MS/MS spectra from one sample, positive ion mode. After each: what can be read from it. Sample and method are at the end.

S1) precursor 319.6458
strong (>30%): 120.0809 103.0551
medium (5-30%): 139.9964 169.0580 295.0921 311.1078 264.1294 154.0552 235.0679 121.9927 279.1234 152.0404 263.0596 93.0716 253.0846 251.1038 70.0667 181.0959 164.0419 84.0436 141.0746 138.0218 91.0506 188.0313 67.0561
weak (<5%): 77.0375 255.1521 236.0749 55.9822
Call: Fragments with one fitting formula: 103.0551 C8H7+. Eluted at 1173 s.

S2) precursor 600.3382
strong (>30%): 263.1381
medium (5-30%): 600.3311 70.0666 376.2178 [C15H30N5O6+]
weak (<5%): 86.0968 [C5H12N+]
Call: C31H46N5O7+; most likely C31H45N5O7 as [M+H]+. No structure assigned. Confidence 0.77. Eluted at 1173 s.

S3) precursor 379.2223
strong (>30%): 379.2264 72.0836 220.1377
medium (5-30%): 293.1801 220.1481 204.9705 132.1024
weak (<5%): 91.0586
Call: Tentative composition C20H31N2O5+. Eluted at 1176 s.

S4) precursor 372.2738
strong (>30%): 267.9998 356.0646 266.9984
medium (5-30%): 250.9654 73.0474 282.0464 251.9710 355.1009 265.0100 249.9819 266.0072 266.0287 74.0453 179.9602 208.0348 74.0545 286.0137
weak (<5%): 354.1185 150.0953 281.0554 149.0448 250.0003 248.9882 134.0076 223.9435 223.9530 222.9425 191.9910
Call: Tentative composition C20H38NO5+. Another ion of the same compound would help confirm this. Much of the strong signal is not assigned to this ion. Eluted at 1176 s.

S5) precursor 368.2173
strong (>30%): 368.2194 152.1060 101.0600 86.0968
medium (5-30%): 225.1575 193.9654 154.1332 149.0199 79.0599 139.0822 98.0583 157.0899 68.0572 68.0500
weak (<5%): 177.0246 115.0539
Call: Fragments with one fitting formula: 86.0968 C5H12N+, 68.0500 C4H6N+. Commonly read as 86.0968 (leucine or isoleucine immonium), though other structures fit. Eluted at 1172 s.

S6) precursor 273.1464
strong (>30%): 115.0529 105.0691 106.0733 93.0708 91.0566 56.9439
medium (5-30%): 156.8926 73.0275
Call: Fragments with one fitting formula: 93.0708 C7H9+, 73.0275 C3H5O2+. Eluted at 1175 s.

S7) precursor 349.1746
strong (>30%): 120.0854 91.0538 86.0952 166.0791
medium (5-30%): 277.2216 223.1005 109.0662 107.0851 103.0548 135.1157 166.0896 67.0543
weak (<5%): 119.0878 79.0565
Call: Fragments with one fitting formula: 109.0662 C7H9O+, 103.0548 C8H7+, 67.0543 C5H7+. Eluted at 1176 s.

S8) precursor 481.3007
strong (>30%): 144.1004
medium (5-30%): 481.3028 [C24H41N4O6+ (precursor)] 70.0677 86.0964 [C5H12N+] 257.1880 [C13H25N2O3+] 195.1405 296.2352 [C16H30N3O2+] 278.2177 197.1370 156.1062
weak (<5%): 197.1283 [C10H17N2O2+] 295.2329 71.0840
Call: Tentative composition C24H41N4O6+. Confidence 0.64. Eluted at 1172 s.

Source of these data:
Source given for the study: vinegar
Instrument: Agilent 5977B,  TripleTOF5600
Material: commercial vinegar
Dataset: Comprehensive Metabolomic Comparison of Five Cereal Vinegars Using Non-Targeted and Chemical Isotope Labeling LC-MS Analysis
